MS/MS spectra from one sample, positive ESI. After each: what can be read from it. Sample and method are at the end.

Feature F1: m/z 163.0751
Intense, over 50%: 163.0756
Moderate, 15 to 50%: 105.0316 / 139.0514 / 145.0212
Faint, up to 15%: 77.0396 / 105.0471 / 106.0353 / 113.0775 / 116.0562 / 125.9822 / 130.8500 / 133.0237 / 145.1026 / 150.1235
Ion formula C10H11O2+; adduct and structure open. This scan alone may not settle the call. RT 230 s.

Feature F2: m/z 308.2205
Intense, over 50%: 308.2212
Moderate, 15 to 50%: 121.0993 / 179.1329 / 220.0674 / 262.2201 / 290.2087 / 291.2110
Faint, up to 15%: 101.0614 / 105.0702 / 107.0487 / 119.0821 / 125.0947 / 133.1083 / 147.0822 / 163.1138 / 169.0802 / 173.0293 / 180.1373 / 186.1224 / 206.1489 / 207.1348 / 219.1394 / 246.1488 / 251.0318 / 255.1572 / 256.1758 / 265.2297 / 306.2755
Best ion formula, uncertain: C18H30NO3+. This scan alone may not settle the call. RT 231 s.

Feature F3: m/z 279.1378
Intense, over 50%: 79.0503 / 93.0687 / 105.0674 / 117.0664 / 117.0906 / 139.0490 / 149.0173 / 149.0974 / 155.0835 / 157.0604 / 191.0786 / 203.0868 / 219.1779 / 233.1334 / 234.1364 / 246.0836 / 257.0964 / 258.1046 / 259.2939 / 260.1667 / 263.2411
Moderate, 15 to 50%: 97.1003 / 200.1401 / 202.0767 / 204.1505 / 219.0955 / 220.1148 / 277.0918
Best ion formula, uncertain: C19H19O2+. This ion alone may not settle the call. Some main peaks are unassigned, so the spectrum may be mixed. RT 236 s.

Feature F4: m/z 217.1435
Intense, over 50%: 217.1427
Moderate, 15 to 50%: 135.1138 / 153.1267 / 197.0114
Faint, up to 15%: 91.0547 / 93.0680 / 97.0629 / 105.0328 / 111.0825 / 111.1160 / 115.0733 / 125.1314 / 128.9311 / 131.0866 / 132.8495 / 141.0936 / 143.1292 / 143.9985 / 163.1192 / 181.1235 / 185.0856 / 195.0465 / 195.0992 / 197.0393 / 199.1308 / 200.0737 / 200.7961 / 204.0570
Ion formula C11H21O4+; adduct and structure open. RT 238 s.

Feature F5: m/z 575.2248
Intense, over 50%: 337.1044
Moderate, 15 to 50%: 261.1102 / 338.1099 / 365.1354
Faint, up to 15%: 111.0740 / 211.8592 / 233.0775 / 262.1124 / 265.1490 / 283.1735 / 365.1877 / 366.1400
C31H36NaO9+; most likely C31H36O9 as [M+Na]+. No structure assigned. RT 242 s.
Assigned peaks: 233.0775 = C11H14NaO4+; 283.1735 = C12H27O7+

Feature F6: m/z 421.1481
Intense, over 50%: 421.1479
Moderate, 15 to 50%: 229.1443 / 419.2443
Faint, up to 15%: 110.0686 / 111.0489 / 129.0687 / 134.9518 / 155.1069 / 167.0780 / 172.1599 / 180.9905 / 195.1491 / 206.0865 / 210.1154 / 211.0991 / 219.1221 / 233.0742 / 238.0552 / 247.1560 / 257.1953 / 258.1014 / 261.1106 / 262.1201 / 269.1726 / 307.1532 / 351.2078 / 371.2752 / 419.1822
Small ions: 155.1069 C9H15O2+, 129.0687 C10H9+. RT 244 s.

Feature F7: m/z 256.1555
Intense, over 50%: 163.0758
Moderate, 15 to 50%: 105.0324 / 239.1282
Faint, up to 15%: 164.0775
Best ion formula, uncertain: C13H22NO4+. This scan alone may not settle the call. RT 247 s.

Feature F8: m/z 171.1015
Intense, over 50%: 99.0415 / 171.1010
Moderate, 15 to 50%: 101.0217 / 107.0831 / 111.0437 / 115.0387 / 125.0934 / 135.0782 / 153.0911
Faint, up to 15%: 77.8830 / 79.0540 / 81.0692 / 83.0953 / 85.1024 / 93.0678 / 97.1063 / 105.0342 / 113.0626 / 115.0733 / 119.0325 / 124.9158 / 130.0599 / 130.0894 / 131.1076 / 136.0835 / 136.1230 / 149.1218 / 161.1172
Ion formula C9H15O3+; adduct and structure open. RT 248 s.

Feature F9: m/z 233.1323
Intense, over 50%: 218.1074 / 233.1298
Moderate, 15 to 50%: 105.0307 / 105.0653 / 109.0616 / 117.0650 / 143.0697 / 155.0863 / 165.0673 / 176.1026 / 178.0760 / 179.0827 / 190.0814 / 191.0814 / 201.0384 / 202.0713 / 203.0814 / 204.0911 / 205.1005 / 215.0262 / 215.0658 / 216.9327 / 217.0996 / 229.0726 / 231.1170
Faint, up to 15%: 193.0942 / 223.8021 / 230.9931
Best ion formula, uncertain: C18H17+. The call may need more than this one scan. RT 248 s.

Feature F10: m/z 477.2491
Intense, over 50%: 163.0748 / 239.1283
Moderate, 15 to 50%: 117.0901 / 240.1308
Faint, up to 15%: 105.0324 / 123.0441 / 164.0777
C26H37O8+; most likely C13H18O4 as [2M+H]+. No structure assigned. This ion alone may not settle the call. RT 251 s.
Assigned peaks: 105.0324 = C7H5O+; 117.0901 = C6H13O2+; 123.0441 = C7H7O2+; 163.0748 = C10H11O2+

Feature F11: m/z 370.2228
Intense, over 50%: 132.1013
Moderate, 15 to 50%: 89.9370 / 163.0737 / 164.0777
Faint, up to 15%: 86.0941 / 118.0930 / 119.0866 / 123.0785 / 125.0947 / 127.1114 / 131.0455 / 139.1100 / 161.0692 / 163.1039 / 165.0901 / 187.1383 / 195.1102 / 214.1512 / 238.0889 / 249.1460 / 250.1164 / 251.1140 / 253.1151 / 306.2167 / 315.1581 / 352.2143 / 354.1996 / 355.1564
Ion formula C19H32NO6+; adduct and structure open. RT 251 s.

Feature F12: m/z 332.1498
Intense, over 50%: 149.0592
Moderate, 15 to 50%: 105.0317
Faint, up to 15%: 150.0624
Best ion formula, uncertain: C18H22NO5+. This scan alone may not settle the call. RT 252 s.
Assigned peaks: 149.0592 = C9H9O2+

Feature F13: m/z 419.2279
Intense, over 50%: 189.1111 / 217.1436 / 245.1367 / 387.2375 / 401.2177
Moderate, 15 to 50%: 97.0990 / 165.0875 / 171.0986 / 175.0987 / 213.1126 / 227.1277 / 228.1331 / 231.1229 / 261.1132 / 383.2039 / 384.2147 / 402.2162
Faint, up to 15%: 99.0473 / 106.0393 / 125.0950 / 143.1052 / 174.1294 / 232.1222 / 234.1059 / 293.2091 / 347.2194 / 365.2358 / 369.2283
Best ion formula, uncertain: C20H35O9+. RT 253 s.
Assigned peaks: 125.0950 = C8H13O+; 143.1052 = C8H15O2+; 189.1111 = C9H17O4+; 213.1126 = C11H17O4+; 217.1436 = C11H21O4+; 227.1277 = C12H19O4+; 231.1229 = C11H19O5+; 245.1367 = C12H21O5+; 293.2091 = C18H29O3+; 383.2039 = C20H31O7+ (loss of 2 H2O); 384.2147 = C20H32O7+•; 401.2177 = C20H33O8+ (loss of H2O)

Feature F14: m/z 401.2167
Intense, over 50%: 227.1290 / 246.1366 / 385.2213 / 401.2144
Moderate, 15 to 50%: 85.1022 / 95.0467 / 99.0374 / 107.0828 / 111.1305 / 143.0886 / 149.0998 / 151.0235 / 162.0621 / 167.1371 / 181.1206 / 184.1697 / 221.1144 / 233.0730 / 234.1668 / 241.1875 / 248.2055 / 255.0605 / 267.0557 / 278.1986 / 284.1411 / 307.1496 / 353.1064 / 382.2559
Best ion formula, uncertain: C20H33O8+. This scan alone may not settle the call. Some main peaks are unassigned, so the spectrum may be mixed. RT 254 s.

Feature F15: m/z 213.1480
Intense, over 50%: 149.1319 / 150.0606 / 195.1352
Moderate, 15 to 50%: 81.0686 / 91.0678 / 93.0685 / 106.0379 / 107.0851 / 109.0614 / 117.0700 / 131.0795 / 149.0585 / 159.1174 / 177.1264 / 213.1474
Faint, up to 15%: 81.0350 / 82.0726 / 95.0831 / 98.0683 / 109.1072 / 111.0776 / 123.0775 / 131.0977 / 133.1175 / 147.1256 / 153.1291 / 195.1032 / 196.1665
Ion formula C12H21O3+; adduct and structure open. Some main peaks are unassigned, so the spectrum may be mixed. RT 255 s.

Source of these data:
Source: Homo sapiens
MS platform: maXis
Preparation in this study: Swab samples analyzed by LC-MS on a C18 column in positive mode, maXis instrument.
Sample metadata: material: skin swab, foot; method: C18 column, positive mode, maXis
Study: Surferbiome London
MassIVE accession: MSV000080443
